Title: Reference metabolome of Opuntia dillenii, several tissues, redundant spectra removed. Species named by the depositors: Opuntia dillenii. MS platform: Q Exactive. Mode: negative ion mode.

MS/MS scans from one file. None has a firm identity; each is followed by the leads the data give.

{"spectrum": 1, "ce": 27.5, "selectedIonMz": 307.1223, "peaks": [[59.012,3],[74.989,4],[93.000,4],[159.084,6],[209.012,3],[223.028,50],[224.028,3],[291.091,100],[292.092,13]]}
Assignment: Ranked ion formulas (unconfirmed): C13H23O6S-, score 0.11.

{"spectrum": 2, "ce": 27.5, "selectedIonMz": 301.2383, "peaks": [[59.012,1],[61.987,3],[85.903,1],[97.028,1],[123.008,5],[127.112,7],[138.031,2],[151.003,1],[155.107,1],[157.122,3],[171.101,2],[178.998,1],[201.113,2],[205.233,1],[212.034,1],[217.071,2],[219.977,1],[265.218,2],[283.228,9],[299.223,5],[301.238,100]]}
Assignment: Losses from the precursor: H2O to 283.228, 2 H2O to 265.218.

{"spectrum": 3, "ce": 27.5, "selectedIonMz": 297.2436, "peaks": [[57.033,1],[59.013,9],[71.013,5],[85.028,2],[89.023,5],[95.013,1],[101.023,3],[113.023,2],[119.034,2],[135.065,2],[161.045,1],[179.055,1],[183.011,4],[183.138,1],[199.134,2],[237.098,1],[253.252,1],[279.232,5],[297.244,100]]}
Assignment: Composition C18H33O3-; not identified further.

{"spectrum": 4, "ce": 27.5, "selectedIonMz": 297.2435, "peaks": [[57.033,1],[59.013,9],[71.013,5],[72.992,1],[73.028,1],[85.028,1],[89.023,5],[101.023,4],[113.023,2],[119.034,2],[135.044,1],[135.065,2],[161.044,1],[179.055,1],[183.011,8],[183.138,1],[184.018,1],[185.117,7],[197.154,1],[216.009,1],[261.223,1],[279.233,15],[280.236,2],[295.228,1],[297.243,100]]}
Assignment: Composition C18H33O3-; not identified further.

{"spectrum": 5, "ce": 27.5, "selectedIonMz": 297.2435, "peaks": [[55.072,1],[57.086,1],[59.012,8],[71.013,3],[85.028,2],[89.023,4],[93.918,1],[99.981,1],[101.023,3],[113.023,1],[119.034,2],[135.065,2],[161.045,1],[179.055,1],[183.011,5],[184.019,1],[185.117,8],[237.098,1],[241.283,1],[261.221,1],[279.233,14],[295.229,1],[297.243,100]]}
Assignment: Composition C18H33O3-; not identified further.

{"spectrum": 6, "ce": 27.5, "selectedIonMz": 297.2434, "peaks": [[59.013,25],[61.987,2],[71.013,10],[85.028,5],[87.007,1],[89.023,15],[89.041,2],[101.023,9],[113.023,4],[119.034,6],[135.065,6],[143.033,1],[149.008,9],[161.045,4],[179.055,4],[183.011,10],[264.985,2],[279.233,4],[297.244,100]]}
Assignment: Composition C18H33O3-; not identified further.

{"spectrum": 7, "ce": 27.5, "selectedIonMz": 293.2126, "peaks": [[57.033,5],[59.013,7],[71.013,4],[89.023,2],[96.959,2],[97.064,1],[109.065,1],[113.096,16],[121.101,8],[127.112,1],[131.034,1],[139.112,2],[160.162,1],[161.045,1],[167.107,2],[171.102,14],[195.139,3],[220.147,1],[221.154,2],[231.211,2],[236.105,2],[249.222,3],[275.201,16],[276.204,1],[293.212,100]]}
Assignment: Losses from the precursor: H2O to 275.201, CO2 to 249.222.

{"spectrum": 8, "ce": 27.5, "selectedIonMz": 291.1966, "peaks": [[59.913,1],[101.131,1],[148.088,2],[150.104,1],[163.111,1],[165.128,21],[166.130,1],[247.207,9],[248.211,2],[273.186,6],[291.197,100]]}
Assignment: Tentative composition C18H27O3-. The call may need more than this one scan.

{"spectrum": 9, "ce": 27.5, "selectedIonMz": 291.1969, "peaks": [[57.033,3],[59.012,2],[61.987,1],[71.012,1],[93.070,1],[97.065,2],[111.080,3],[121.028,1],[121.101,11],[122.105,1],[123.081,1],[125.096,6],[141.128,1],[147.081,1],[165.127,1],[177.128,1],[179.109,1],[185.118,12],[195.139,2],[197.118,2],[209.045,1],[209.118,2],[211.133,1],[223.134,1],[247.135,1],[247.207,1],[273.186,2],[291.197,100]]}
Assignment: Losses from the precursor: H2O to 273.186, CO2 to 247.207.

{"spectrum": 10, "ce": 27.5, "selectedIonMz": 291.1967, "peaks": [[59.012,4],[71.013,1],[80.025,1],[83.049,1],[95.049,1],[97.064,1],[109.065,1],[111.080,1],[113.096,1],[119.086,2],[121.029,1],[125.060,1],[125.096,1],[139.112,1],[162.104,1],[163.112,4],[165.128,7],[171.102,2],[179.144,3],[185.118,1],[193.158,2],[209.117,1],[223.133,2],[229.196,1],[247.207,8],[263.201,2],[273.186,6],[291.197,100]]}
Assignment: Losses from the precursor: H2O to 273.186, CO to 263.201, CO2 to 247.207. Fragments with one fitting formula: 80.025 C3H2N3-.

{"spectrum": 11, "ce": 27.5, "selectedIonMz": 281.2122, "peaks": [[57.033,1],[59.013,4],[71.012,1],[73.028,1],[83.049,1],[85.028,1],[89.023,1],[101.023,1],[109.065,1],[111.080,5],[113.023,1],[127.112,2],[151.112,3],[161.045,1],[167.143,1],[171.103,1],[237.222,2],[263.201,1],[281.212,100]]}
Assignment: Tentative composition C17H29O3-.

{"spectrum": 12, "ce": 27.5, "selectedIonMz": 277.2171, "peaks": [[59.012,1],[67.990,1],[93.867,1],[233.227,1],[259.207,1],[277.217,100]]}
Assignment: Composition C18H29O2-; not identified further.

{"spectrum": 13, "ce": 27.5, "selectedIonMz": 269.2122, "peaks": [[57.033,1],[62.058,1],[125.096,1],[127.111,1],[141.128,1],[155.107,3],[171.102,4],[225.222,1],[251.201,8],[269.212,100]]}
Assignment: Losses from the precursor: H2O to 251.201, CO2 to 225.222.

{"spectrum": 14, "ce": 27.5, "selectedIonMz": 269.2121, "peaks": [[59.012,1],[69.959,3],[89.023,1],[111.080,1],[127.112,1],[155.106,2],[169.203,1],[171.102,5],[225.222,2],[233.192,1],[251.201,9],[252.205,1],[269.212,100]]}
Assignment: Losses from the precursor: H2O to 251.201, CO2 to 225.222.

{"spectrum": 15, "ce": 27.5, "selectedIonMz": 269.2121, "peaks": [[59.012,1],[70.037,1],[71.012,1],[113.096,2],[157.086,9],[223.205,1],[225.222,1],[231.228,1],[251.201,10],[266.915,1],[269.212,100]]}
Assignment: Tentative composition C16H29O3-. The call may need more than this one scan.
